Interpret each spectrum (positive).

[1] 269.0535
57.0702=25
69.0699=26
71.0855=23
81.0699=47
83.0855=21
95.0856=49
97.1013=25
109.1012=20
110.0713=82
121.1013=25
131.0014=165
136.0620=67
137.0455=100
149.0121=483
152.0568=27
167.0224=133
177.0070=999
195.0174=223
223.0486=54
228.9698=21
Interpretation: Likely metal adduct ion. (p = 0.77). Eluted at 49 s.

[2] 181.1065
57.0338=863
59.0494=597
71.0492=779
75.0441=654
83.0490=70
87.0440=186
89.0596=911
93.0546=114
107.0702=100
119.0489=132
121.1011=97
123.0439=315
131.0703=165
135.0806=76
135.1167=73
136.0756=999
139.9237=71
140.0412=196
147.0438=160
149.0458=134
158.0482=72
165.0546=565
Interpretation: C7H17O5+; most likely C7H16O5 as [M+H]+. No structure assigned. (p = 0.96). Eluted at 49 s.
Peak formulas, by exact mass: 57.0338: C3H5O+; 59.0494: C3H7O+; 71.0492: C4H7O+; 75.0441: C3H7O2+; 83.0490: C5H7O+ loss of C2H10O4; 87.0440: C4H7O2+ loss of C3H10O3; 89.0596: C4H9O2+ loss of C3H8O3; 93.0546: C3H9O3+ loss of C4H8O2; 107.0702: C4H11O3+ loss of C3H6O2; 131.0703: C6H11O3+ loss of CH6O2
Structure candidates for C7H16O5 [M+H]+, most likely first: 3-(2-hydroxy-3-methoxypropoxy)propane-1,2-diol, COCC(O)COCC(O)CO, p=11%; 3-[(2S)-3-hydroxy-2-methoxypropoxy]propane-1,2-diol, COC(CO)COCC(O)CO, p=8%; COCC(CO)OC(CO)CO (in silico), p=3%; something else, p=78%

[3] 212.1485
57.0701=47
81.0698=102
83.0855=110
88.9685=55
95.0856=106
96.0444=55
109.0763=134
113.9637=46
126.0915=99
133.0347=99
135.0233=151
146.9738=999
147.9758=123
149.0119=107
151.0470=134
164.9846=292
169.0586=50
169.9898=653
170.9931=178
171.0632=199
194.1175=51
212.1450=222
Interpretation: Best ion formula, uncertain: C8H22NO5+. This ion alone may not settle the call. Some main peaks are unassigned, so the spectrum may be mixed. Eluted at 49 s.

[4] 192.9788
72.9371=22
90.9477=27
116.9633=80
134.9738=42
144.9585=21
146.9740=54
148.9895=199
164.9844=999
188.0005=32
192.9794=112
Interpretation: Likely inorganic or metal-containing ion. (p = 0.80). Eluted at 50 s.

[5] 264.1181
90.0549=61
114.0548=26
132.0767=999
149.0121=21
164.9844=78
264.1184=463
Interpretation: Best ion formula, uncertain: C9H18N3O6+. Class: Carboxylic acids and derivatives. (p = 0.59). Eluted at 50 s.
Peak formulas, by exact mass: 90.0549: C3H8NO2+; 132.0767: C4H10N3O2+; 264.1184: C9H18N3O6+ (precursor)
Structure candidates for C9H17N3O6 [M+H]+, most likely first: Creatine riboside, CN(CC(=O)O)C(N)=NC1OC(CO)C(O)C1O, p=42%; CN(CC(=O)OC(C=O)C(O)C(O)CO)C(=N)N, p=4%; something else, p=54%

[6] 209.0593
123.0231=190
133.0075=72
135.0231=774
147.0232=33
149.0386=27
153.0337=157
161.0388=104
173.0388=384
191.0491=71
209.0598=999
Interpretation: Likely calcium adduct ion: CaC8H13N2O2+. A better scan would help confirm this. (p = 0.69). Eluted at 51 s.

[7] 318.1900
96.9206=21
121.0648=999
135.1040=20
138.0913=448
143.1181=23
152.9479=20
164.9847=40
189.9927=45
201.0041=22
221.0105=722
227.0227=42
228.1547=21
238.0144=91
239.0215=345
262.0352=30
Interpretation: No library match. Formula: undetermined. Fragments with one fitting formula: 138.0913 C8H12NO+, 121.0648 C8H9O+. Eluted at 51 s.

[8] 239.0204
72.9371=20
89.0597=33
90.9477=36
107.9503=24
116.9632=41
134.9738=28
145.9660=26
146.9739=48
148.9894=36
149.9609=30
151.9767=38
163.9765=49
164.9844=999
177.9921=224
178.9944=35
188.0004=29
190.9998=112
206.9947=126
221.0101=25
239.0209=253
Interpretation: Likely iron adduct ion: FeC6H15O6+. (p = 0.93). Eluted at 52 s.

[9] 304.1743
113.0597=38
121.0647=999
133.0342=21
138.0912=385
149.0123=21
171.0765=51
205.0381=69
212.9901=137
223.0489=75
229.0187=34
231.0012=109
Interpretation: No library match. Formula candidates: C14H26NO6+ (score 0.46, explains 48%). Fragments with one fitting formula: 138.0912 C8H12NO+, 121.0647 C8H9O+. Eluted at 52 s.

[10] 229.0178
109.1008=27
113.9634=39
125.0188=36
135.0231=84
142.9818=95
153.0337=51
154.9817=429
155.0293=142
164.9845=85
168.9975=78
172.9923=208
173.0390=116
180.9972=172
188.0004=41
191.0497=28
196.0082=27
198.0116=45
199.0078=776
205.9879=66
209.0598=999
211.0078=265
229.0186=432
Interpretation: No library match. Formula: undetermined. Losses from the precursor: H2O to 211.0078, CH2O to 199.0078. Eluted at 53 s.

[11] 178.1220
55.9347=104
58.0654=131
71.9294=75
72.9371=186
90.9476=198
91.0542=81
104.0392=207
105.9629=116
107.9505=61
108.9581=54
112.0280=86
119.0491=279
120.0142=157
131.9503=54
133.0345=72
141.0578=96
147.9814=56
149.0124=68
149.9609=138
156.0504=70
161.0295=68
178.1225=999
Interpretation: Best ion formula, uncertain: C11H16NO+. Eluted at 53 s.

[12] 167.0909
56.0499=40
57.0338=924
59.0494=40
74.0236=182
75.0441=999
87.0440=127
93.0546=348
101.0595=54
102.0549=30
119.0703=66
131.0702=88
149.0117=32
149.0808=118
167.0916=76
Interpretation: Likely Diglycerol, OCC(O)COCC(O)CO (C6H14O5, [M+H]+). Class: Glycerolipids. (p = 0.75). Eluted at 54 s.
Peak formulas, by exact mass: 57.0338: C3H5O+; 59.0494: C3H7O+; 75.0441: C3H7O2+ loss of C3H8O3; 87.0440: C4H7O2+ loss of C2H8O3; 93.0546: C3H9O3+ loss of C3H6O2; 101.0595: C5H9O2+ loss of CH6O3; 119.0703: C5H11O3+ loss of CH4O2; 131.0702: C6H11O3+ loss of 2 H2O; 149.0808: C6H13O4+ loss of H2O; 167.0916: C6H15O5+ (precursor)
Structure candidates for C6H14O5 [M+H]+, most likely first: Diglycerol, OCC(O)COCC(O)CO, p=75%; something else, p=25%

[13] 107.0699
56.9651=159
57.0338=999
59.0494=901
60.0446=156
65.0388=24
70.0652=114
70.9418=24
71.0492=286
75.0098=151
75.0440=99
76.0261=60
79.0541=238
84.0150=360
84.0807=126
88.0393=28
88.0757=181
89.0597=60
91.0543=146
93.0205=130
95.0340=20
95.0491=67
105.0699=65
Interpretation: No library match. Formula: undetermined. Losses from the precursor: 2 H2O to 71.0492. Fragments with one fitting formula: 89.0597 C4H9O2+, 84.0807 C5H10N+, 75.0440 C3H7O2+, 70.0652 C4H8N+, 60.0446 C2H6NO+, 59.0494 C3H7O+. Eluted at 54 s.

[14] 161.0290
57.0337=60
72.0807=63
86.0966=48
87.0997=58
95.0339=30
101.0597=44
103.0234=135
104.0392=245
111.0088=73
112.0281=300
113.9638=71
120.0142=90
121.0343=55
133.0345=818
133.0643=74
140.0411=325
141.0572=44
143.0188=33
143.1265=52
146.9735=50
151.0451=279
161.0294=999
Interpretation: Likely magnesium adduct ion: MgC5H8NO2Na+. (p = 0.67). Eluted at 55 s.

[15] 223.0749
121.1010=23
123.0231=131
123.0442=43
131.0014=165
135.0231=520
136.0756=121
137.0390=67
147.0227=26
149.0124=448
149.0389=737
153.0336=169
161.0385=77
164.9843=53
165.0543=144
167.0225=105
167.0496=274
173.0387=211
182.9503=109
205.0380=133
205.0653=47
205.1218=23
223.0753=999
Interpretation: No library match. Formula: undetermined. Fragments with one fitting formula: 123.0442 C7H7O2+. Eluted at 55 s.

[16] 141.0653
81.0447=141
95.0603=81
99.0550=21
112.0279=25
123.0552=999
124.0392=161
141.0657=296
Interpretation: [M+H]+ of C6H8N2O2; best candidate, uncertain: imidazole propionate, O=C(O)CCc1c[nH]cn1. Class: Azoles. (p = 0.52). Eluted at 56 s.
Peak formulas, by exact mass: 81.0447: C4H5N2+ loss of C2H4O2; 95.0603: C5H7N2+ loss of CH2O2; 123.0552: C6H7N2O+ loss of H2O; 124.0392: C6H6NO2+ loss of NH3; 141.0657: C6H9N2O2+ (precursor)
Structure candidates for C6H8N2O2 [M+H]+, most likely first: imidazole propionate, O=C(O)CCc1c[nH]cn1, p=52%; 2-(1,2-dihydropyrazin-2-yl)acetic acid, O=C(O)CC1C=NC=CN1, p=5%; something else, p=43%

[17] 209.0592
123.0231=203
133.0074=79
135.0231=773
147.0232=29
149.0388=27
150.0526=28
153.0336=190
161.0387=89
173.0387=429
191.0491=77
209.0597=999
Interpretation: Likely calcium adduct ion: CaC8H13N2O2+. A better scan would help confirm this. (p = 0.69). Eluted at 58 s.

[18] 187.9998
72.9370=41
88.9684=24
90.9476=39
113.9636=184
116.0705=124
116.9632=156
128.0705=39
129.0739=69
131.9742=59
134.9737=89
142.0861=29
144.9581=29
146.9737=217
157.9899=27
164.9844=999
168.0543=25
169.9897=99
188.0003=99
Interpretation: Likely inorganic or metal-containing ion. (p = 0.80). Eluted at 60 s.

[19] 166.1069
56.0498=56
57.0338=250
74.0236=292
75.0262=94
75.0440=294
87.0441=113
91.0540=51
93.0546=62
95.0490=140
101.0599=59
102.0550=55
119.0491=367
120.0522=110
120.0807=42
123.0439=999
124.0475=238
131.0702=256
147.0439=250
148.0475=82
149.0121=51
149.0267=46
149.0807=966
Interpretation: Composition C6H16NO4+; not identified further. (p = 0.92). Eluted at 60 s.
Peak formulas, by exact mass: 57.0338: C3H5O+; 75.0440: C3H7O2+ loss of C3H9NO2; 87.0441: C4H7O2+ loss of C2H9NO2; 93.0546: C3H9O3+ loss of C3H7NO; 95.0490: C6H7O+ loss of H9NO3; 101.0599: C5H9O2+ loss of CH7NO2; 131.0702: C6H11O3+ loss of H2O + NH3; 149.0807: C6H13O4+ loss of NH3

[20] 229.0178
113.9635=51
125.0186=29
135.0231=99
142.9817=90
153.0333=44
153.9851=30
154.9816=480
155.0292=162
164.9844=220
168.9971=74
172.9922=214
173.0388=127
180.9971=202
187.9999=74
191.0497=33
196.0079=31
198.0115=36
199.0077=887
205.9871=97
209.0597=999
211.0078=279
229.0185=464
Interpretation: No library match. Formula: undetermined. Losses from the precursor: H2O to 211.0078, CH2O to 199.0077. Eluted at 61 s.

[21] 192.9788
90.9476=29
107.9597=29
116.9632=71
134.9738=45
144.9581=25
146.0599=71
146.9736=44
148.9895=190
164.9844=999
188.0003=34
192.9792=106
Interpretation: Likely inorganic or metal-containing ion. (p = 0.80). Eluted at 61 s.

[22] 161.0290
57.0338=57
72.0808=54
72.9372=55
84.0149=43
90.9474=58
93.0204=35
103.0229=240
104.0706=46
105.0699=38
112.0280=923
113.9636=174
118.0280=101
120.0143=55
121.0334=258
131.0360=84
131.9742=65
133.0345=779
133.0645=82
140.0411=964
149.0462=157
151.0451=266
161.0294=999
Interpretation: Likely magnesium adduct ion: MgC5H8NO2Na+. (p = 0.67). Eluted at 61 s.

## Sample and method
Source: Panthera pardus
Mass spectrometer: Q Exactive
This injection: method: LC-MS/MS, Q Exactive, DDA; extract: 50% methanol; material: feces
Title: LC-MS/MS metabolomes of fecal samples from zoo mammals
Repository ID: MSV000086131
